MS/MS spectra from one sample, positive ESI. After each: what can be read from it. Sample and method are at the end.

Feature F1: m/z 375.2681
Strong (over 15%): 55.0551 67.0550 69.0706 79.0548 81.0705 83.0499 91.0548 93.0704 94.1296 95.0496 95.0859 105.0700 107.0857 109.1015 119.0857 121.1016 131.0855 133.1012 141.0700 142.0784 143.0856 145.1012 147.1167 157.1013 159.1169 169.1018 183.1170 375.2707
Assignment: Best ion formula, uncertain: C27H35O+. Collision energy 27.5.
Peaks:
55.0551 C4H7+
67.0550 C5H7+
69.0706 C5H9+
79.0548 C6H7+
81.0705 C6H9+
83.0499 C5H7O+
91.0548 C7H7+
93.0704 C7H9+
95.0496 C6H7O+
95.0859 C7H11+
105.0700 C8H9+
107.0857 C8H11+
109.1015 C8H13+
119.0857 C9H11+
121.1016 C9H13+
131.0855 C10H11+
133.1012 C10H13+
141.0700 C11H9+
142.0784 C11H10+•
143.0856 C11H11+
145.1012 C11H13+
147.1167 C11H15+
157.1013 C12H13+
159.1169 C12H15+
169.1018 C13H13+
183.1170 C14H15+
375.2707 C27H35O+ precursor
Candidates, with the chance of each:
3-hydroxy-10'-apo-alpha-carotenal, CC(C=CC=O)=CC=CC=C(C)C=CC=C(C)C=CC1C(C)=CC(O)CC1(C)C as [M+H-H2O]+ 0.13
CC(C=CC=O)=CC=CC=C(C)C=CC=C(C)C=CC1C(C)=CC=CC1(C)C as [M+H]+ (in silico) 0.09
something else 0.78

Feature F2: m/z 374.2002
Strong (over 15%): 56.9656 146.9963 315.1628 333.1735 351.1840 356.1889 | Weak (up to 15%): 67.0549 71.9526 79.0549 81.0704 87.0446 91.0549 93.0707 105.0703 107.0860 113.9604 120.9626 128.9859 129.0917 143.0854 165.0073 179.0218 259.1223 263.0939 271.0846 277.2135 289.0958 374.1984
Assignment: Losses from the precursor: H2O to 356.1889. By mass alone: 105.0703 C8H9+. Collision energy 27.5.

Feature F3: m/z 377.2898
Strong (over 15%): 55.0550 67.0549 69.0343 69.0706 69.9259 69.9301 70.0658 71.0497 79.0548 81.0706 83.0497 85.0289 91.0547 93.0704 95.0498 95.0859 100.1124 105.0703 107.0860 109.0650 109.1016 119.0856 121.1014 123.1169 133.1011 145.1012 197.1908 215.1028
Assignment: By mass alone: 145.1012 C11H13+, 133.1011 C10H13+, 123.1169 C9H15+, 121.1014 C9H13+, 119.0856 C9H11+, 109.1016 C8H13+, 109.0650 C7H9O+, 107.0860 C8H11+, 105.0703 C8H9+, 100.1124 C6H14N+, 95.0859 C7H11+, 93.0704 C7H9+, 91.0547 C7H7+, 85.0289 C4H5O2+. Commonly read as 91.0547 (benzyl or tropylium), though other structures fit. Collision energy 27.5.

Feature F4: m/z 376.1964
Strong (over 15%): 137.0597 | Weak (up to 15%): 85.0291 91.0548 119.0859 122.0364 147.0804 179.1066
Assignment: [M+NH4]+ of C17H26O8; a weak lead is COc1cc(CCC(C)O)ccc1OC1OC(CO)C(O)C(O)C1O or something close to it. Collision energy 27.5.
Peaks:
85.0291 C4H5O2+
137.0597 C8H9O2+
147.0804 C10H11O+
179.1066 C11H15O2+
Candidates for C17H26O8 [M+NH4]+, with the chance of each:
COc1cc(CCC(C)O)ccc1OC1OC(CO)C(O)C(O)C1O 0.35
something else 0.65

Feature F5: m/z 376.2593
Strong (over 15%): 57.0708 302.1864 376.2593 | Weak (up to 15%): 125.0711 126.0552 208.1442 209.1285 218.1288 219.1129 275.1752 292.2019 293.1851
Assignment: Likely CC(C)(C)C(=O)Nc1cc(NC(=O)C(C)(C)C)cc(NC(=O)C(C)(C)C)c1 (C21H33N3O3, [M+H]+). Class: Benzene and substituted derivatives. Collision energy 27.5.
Peaks:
57.0708 C4H9+ (piece *C(C)(C)C)
125.0711 C6H9N2O+
126.0552 C6H8NO2+
208.1442 C11H18N3O+
209.1285 C11H17N2O2+
218.1288 C12H16N3O+
219.1129 C12H15N2O2+
275.1752 C16H23N2O2+ (piece *c1cc(NC(=O)C(C)(C)C)cc(NC(=O)C(C)(C)C)c1)
292.2019 C16H26N3O2+ (piece *Nc1cc(NC(=O)C(C)(C)C)cc(NC(=O)C(C)(C)C)c1)
302.1864 C17H24N3O2+
376.2593 C21H34N3O3+ precursor
Candidates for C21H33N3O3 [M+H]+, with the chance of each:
CC(C)(C)C(=O)Nc1cc(NC(=O)C(C)(C)C)cc(NC(=O)C(C)(C)C)c1 0.75
something else 0.25

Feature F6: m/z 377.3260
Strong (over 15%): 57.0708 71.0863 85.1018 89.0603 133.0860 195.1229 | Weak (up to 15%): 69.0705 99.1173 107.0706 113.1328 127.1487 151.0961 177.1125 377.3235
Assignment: [M+H]+ of C21H44O5; a weak lead is 2-[2-[2-(2-tridecoxyethoxy)ethoxy]ethoxy]ethanol, CCCCCCCCCCCCCOCCOCCOCCOCCO or something close to it. Class: Organooxygen compounds. Collision energy 27.5.
Peaks:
57.0708 C4H9+
69.0705 C5H9+
71.0863 C5H11+
85.1018 C6H13+
99.1173 C7H15+
107.0706 C4H11O3+
113.1328 C8H17+
151.0961 C6H15O4+
195.1229 C8H19O5+
377.3235 C21H45O5+ precursor
Candidates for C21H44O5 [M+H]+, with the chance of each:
2-[2-[2-(2-tridecoxyethoxy)ethoxy]ethoxy]ethanol, CCCCCCCCCCCCCOCCOCCOCCOCCO 0.58
something else 0.42

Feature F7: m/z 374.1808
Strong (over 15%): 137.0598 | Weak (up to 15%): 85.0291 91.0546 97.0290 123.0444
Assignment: [M+NH4]+ of C17H24O8; a weak lead is Zingerone I(2)-glucopyranoside, COc1cc(CCC(C)=O)ccc1OC1OC(CO)C(O)C(O)C1O or something close to it. Class: Organooxygen compounds. Collision energy 27.5.
Peaks:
85.0291 C4H5O2+
91.0546 C7H7+
137.0598 C8H9O2+
Candidates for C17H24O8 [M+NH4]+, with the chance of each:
Zingerone I(2)-glucopyranoside, COc1cc(CCC(C)=O)ccc1OC1OC(CO)C(O)C(O)C1O 0.67
something else 0.33

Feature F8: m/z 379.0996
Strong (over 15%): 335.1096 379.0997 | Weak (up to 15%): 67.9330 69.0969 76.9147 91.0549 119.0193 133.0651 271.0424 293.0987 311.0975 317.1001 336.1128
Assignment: [M+Na]+ of C16H20O9; a weak lead is O=C(O)CC(=O)OCC1OC(OCc2ccccc2)C(O)C(O)C1O or something close to it. Collision energy 27.5.
Peaks:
91.0549 C7H7+
133.0651 C9H9O+
271.0424 C9H12NaO8+
317.1001 C15H18NaO6+
335.1096 C15H20NaO7+
379.0997 C16H20NaO9+ precursor
Candidates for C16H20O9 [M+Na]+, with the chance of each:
O=C(O)CC(=O)OCC1OC(OCc2ccccc2)C(O)C(O)C1O 0.64
Cc1ccc(OC2OC(COC(=O)CC(=O)O)C(O)C(O)C2O)cc1 (in silico) 0.03
something else 0.33

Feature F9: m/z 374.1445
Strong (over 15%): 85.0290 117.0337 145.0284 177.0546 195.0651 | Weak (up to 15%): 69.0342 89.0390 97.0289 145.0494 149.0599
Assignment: [M+NH4]+ of C16H20O9; a weak lead is COc1cc(C=CC(=O)O)ccc1OC1OC(CO)C(O)C(O)C1O or something close to it. Class: Organooxygen compounds. Collision energy 27.5.
Peaks:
69.0342 C4H5O+
85.0290 C4H5O2+
89.0390 C7H5+
97.0289 C5H5O2+
117.0337 C8H5O+
145.0284 C9H5O2+
149.0599 C9H9O2+
177.0546 C10H9O3+
195.0651 C10H11O4+
Candidates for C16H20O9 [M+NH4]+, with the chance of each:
COc1cc(C=CC(=O)O)ccc1OC1OC(CO)C(O)C(O)C1O 0.61
Feruloyl Hexoside, COc1cc(C=CC(=O)OC2OC(CO)C(O)C(O)C2O)ccc1O 0.12
something else 0.27

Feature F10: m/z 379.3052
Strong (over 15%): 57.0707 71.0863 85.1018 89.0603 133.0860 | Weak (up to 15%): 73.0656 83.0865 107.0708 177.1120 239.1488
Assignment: [M+H]+ of C20H42O6; a weak lead is 2-[2-[2-[2-(2-decoxyethoxy)ethoxy]ethoxy]ethoxy]ethanol, CCCCCCCCCCOCCOCCOCCOCCOCCO or something close to it. Class: Organooxygen compounds. Collision energy 27.5.
Peaks:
57.0707 C4H9+
71.0863 C5H11+
73.0656 C4H9O+
85.1018 C6H13+
89.0603 C4H9O2+
107.0708 C4H11O3+
133.0860 C6H13O3+
177.1120 C8H17O4+
239.1488 C10H23O6+
Candidates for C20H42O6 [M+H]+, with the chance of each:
2-[2-[2-[2-(2-decoxyethoxy)ethoxy]ethoxy]ethoxy]ethanol, CCCCCCCCCCOCCOCCOCCOCCOCCO 0.63
CCCCCCC(C)CCOCCOCCOCCOCCOCCO 0.03
something else 0.34

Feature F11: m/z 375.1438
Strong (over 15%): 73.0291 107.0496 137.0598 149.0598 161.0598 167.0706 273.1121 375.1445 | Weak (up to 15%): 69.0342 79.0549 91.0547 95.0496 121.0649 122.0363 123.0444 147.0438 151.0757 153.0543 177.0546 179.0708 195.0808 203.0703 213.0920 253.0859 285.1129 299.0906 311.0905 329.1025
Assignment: Likely formula C20H22O7 ([M+H]+, ion C20H23O7+). Collision energy 27.5.
Peaks:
69.0342 C4H5O+
73.0291 C3H5O2+
79.0549 C6H7+
91.0547 C7H7+
95.0496 C6H7O+
107.0496 C7H7O+
121.0649 C8H9O+
123.0444 C7H7O2+
137.0598 C8H9O2+
147.0438 C9H7O2+
149.0598 C9H9O2+
151.0757 C9H11O2+
153.0543 C8H9O3+
161.0598 C10H9O2+
167.0706 C9H11O3+
177.0546 C10H9O3+
179.0708 C10H11O3+
195.0808 C14H11O+
203.0703 C12H11O3+
213.0920 C14H13O2+
253.0859 C16H13O3+
273.1121 C16H17O4+
285.1129 C17H17O4+
299.0906 C17H15O5+
329.1025 C18H17O6+
375.1445 C20H23O7+ precursor
Candidates, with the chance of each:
COc1cc(C2Oc3c(OC)cc(C(=O)CCO)cc3C2CO)ccc1O as [M+H]+ 0.38
COc1cc(C(O)C(CO)Oc2ccc(C(=O)CCO)cc2OC)ccc1O as [M+H-H2O]+ 0.04
something else 0.58

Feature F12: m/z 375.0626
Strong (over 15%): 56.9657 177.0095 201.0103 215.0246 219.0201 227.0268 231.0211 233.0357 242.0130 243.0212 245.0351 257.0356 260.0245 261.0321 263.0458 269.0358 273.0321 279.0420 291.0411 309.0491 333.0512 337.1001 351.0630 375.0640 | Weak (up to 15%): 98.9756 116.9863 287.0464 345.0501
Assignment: Losses from the precursor: C2H2O to 333.0512, C5H8O4 to 243.0212. Collision energy 27.5.

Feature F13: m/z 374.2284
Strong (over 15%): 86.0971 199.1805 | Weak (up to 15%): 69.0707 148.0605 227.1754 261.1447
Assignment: [M+H]+ of C17H31N3O6; a weak lead is Ile-Ile-Glu, CCC(C)C(N)C(=O)NC(C(=O)NC(CCC(=O)O)C(=O)O)C(C)CC or something close to it. Collision energy 27.5.
Peaks:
69.0707 C5H9+
86.0971 C5H12N+
148.0605 C5H10NO4+
199.1805 C11H23N2O+
227.1754 C12H23N2O2+
261.1447 C11H21N2O5+
Candidates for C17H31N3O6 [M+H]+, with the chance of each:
Ile-Ile-Glu, CCC(C)C(N)C(=O)NC(C(=O)NC(CCC(=O)O)C(=O)O)C(C)CC 0.17
Leu-Leu-Glu, CC(C)CC(N)C(=O)NC(CC(C)C)C(=O)NC(CCC(=O)O)C(=O)O 0.10
Ile-Leu-Glu, CCC(C)C(N)C(=O)NC(CC(C)C)C(=O)NC(CCC(=O)O)C(=O)O 0.07
Leu-Ile-Glu, CCC(C)C(NC(=O)C(N)CC(C)C)C(=O)NC(CCC(=O)O)C(=O)O 0.05
something else 0.61

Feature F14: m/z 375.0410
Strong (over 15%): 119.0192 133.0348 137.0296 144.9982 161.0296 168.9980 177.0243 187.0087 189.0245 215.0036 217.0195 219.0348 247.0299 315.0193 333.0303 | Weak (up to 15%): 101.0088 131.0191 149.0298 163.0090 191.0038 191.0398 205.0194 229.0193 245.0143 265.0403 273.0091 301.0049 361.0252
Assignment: Losses from the precursor: C2H2O to 333.0303, C2H4O2 to 315.0193. Collision energy 27.5.

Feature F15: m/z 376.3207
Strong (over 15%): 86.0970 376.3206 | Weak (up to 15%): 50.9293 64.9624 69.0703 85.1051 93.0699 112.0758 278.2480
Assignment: Likely formula C24H41NO2 ([M+H]+, ion C24H42NO2+). Collision energy 27.5.
Peaks:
69.0703 C5H9+
86.0970 C5H12N+
93.0699 C7H9+
112.0758 C6H10NO+
278.2480 C18H32NO+
376.3206 C24H42NO2+ precursor

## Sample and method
Study organism: Indigofera bungeana
MS platform: Q Exactive
Title: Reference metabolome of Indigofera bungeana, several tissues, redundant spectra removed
